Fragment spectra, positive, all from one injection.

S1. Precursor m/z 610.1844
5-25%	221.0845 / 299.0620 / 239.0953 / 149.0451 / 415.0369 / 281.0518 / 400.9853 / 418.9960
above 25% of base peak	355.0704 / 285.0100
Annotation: Likely siloxane background ion. Estimated probability 0.95. Retention 3.4 min.

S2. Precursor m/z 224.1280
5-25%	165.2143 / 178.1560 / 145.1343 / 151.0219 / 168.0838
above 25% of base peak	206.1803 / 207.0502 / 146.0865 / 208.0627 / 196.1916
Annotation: Best ion formula, uncertain: C12H18NO3+. A better scan would help confirm this. Some main peaks are unassigned, so the spectrum may be mixed. Retention 3.7 min.

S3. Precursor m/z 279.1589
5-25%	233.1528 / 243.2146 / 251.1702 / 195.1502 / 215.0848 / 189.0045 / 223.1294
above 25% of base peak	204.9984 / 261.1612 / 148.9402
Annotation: Best ion formula, uncertain: C16H23O4+. Some main peaks are unassigned, so the spectrum may be mixed. Retention 3.7 min.

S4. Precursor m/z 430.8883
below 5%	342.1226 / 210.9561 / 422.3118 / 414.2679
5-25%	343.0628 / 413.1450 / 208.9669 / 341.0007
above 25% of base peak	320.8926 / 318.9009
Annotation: Likely inorganic or metal-containing ion. A better scan would help confirm this. Estimated probability 0.78. Retention 3.7 min.

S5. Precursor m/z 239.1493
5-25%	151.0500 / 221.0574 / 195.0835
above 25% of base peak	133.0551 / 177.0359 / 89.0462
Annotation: Ion formula C10H23O6+; adduct and structure open. A better scan would help confirm this. Some main peaks are unassigned, so the spectrum may be mixed. Retention 3.8 min.

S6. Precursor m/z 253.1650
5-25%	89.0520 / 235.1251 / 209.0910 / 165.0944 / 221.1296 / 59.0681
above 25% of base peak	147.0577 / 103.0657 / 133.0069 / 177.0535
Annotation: Ion formula C11H25O6+; adduct and structure open. A better scan would help confirm this. Some main peaks are unassigned, so the spectrum may be mixed. Retention 3.8 min.

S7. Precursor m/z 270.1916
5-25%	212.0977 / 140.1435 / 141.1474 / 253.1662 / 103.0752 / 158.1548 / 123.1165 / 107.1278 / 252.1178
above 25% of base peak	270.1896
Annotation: Best ion formula, uncertain: C11H28NO6+. Another ion of the same compound would help confirm this. Retention 3.8 min.

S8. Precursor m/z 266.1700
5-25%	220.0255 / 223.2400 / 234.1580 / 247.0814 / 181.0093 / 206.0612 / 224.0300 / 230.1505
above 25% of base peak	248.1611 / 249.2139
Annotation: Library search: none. Ranked ion formulas (unconfirmed): C10H24N3O5+ 0.19. Retention 3.9 min.

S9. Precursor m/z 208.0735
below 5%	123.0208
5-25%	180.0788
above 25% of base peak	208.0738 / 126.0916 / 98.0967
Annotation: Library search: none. Ranked ion formulas (unconfirmed): C7H15NO4P+ 0.44. Low-mass fragments fit 98.0967 C6H12N+. Retention 3.9 min.

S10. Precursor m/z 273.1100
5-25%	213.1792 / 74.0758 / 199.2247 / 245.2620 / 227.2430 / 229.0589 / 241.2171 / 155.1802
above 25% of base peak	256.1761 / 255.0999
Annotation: Best ion formula, uncertain: C14H18NaO4+. Another ion of the same compound would help confirm this. Retention 4.2 min.

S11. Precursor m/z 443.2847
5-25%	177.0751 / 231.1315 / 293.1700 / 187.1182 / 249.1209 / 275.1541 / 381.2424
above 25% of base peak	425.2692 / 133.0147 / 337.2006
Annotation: Best ion formula, uncertain: C20H43O10+. A better scan would help confirm this. Some main peaks are unassigned, so the spectrum may be mixed. Retention 4.2 min.

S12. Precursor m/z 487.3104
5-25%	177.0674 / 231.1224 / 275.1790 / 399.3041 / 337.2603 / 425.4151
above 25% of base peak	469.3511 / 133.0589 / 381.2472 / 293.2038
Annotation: Best ion formula, uncertain: C22H47O11+. A better scan would help confirm this. Some main peaks are unassigned, so the spectrum may be mixed. Retention 4.3 min.

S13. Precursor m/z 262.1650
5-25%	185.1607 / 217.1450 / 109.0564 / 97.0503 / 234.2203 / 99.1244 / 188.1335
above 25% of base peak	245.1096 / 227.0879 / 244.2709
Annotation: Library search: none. Formula: undetermined. Losses from the precursor: CH3NO to 217.1450. Low-mass fragments fit 97.0503 C3H5N4+. Retention 4.6 min.

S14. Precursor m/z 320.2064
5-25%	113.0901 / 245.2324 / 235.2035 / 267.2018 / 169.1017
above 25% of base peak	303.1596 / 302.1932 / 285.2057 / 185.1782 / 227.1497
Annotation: Best ion formula, uncertain: C15H30NO6+. A better scan would help confirm this. Some main peaks are unassigned, so the spectrum may be mixed. Retention 4.7 min.

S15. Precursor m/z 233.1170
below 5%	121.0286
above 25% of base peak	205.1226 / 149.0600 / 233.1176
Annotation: Tentatively 5-(4-ethoxyphenyl)-3-methyl-5-oxopentanoic acid, CCOc1ccc(C(=O)CC(C)CC(=O)O)cc1 or a related isomer (C14H18O4, [M+H-H2O]+). Likely class: Organooxygen compounds. Estimated probability 0.52. Retention 4.8 min.
Structure candidates for C14H18O4 [M+H-H2O]+, most likely first: 5-(4-ethoxyphenyl)-3-methyl-5-oxopentanoic acid, CCOc1ccc(C(=O)CC(C)CC(=O)O)cc1 0.39; other 0.61

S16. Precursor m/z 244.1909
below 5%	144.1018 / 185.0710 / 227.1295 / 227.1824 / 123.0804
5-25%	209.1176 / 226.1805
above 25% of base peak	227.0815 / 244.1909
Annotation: Best ion formula, uncertain: C13H26NO3+. A better scan would help confirm this. Retention 4.9 min.

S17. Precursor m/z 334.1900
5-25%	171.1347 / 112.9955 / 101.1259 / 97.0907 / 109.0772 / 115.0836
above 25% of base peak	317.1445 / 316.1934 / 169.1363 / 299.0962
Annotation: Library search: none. Formula: undetermined. Retention 5.1 min.

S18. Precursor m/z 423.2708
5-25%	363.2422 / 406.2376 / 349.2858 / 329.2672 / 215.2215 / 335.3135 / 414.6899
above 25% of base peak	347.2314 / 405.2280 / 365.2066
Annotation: Best ion formula, uncertain: C22H40NaO6+. Another ion of the same compound would help confirm this. Some main peaks are unassigned, so the spectrum may be mixed. Retention 5.1 min.

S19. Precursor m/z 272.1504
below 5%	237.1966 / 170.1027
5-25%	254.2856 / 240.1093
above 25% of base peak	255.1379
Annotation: Ion formula C14H18N5O+; adduct and structure open. A better scan would help confirm this. Some main peaks are unassigned, so the spectrum may be mixed. Retention 5.4 min.

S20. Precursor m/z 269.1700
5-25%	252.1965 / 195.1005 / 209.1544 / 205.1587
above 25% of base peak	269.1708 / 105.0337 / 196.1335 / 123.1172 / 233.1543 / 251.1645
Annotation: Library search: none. Formula: undetermined. Low-mass fragments fit 123.1172 C9H15+. Retention 5.4 min.

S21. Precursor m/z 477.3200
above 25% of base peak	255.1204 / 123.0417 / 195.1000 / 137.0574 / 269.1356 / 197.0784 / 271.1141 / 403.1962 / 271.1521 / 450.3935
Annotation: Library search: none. Formula: undetermined. Retention 5.6 min.

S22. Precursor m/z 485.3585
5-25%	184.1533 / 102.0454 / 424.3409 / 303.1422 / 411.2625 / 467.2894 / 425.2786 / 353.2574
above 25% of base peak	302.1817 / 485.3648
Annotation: Ion formula C26H49N2O6+; adduct and structure open. A better scan would help confirm this. Retention 5.7 min.

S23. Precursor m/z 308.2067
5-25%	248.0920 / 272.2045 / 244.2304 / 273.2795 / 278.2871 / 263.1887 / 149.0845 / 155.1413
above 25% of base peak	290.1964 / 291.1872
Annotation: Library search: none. Formula: undetermined. Losses from the precursor: H2O to 290.1964. Retention 5.7 min.

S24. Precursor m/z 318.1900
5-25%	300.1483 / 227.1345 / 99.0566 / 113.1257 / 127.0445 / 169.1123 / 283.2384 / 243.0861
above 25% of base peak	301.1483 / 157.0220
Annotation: Ion formula C15H28NO6+; adduct and structure open. A better scan would help confirm this. Some main peaks are unassigned, so the spectrum may be mixed. Retention 5.8 min.

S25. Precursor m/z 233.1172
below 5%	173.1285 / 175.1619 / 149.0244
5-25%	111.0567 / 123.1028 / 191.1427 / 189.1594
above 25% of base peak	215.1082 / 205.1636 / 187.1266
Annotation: Best ion formula, uncertain: C14H17O3+. Estimated probability 0.79. Retention 5.8 min.

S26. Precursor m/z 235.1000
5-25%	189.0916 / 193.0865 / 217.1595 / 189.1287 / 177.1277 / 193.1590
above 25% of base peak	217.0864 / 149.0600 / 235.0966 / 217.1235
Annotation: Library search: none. Formula: undetermined. Retention 6.0 min.

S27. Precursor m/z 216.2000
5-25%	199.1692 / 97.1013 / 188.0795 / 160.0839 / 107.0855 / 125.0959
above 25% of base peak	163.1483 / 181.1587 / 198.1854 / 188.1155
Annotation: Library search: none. Formula: undetermined. Retention 6.1 min.

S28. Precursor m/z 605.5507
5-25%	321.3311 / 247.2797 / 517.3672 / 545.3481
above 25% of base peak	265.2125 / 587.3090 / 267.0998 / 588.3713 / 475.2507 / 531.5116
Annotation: Ion formula C39H73O4+; adduct and structure open. A better scan would help confirm this. Retention 6.1 min.

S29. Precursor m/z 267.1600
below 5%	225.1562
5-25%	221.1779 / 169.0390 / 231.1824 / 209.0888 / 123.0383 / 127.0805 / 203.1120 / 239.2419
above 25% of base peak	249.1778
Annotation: Ion formula C15H23O4+; adduct and structure open. A better scan would help confirm this. Some main peaks are unassigned, so the spectrum may be mixed. Retention 6.1 min.

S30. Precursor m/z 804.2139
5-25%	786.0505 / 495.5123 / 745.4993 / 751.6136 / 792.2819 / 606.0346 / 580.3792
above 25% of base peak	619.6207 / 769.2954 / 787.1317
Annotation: Best ion formula, uncertain: C40H38NO17+. Another ion of the same compound would help confirm this. Some main peaks are unassigned, so the spectrum may be mixed. Retention 6.2 min.

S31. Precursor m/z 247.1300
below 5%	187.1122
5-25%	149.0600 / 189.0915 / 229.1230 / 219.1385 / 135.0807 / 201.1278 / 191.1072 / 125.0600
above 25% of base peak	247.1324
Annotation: Best ion formula, uncertain: C15H19O3+. Estimated probability 0.89. Retention 6.2 min.

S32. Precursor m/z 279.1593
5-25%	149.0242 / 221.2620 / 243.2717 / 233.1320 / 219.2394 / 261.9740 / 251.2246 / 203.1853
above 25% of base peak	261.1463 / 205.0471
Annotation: Best ion formula, uncertain: C16H23O4+. Retention 6.3 min.

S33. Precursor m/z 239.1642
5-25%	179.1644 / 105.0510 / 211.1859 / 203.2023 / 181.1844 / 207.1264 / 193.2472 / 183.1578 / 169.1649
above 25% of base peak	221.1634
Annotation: Ion formula C14H23O3+; adduct and structure open. A better scan would help confirm this. Some main peaks are unassigned, so the spectrum may be mixed. Retention 6.4 min.

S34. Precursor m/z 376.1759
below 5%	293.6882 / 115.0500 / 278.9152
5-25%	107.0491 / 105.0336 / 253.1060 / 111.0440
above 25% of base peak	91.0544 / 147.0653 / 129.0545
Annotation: Likely formula C20H22O6 ([M+NH4]+, ion C20H26NO6+). Estimated probability 0.81. Retention 6.4 min.
Structure candidates for C20H22O6 [M+NH4]+, most likely first: OCC(O)C1OC(c2ccccc2)OC2COC(c3ccccc3)OC21 0.13; OC1COC(c2ccccc2)OC1C(O)C1COC(c2ccccc2)O1 0.08; OCC1OC(c2ccccc2)OC2C(CO)OC(c3ccccc3)OC12 0.08; OC(C1COC(c2ccccc2)O1)C(O)C1COC(c2ccccc2)O1 0.07; OC1COC(c2ccccc2)OC(C2COC(c3ccccc3)O2)C1O 0.05; other 0.59

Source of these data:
Organism or sample type: Homo sapiens
Instrument: LTQ Orbitrap Velos
Study design: Lipidomics of primary human airway epithelial cells infected with recombinant icMERS-CoV or mock-treated, sampled over a 0 to 48 h time course. The design compares infected with time-matched mock cells to define the host lipid response.
Time: 0 h
Treatment: mock infection
Material: primary human airway epithelial cells
Extract: MPLEx chloroform/methanol, lipid phase
Method: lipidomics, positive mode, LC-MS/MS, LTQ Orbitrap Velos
Title: Primary human airway epithelial cells lipidome response to an icMERS coronavirus
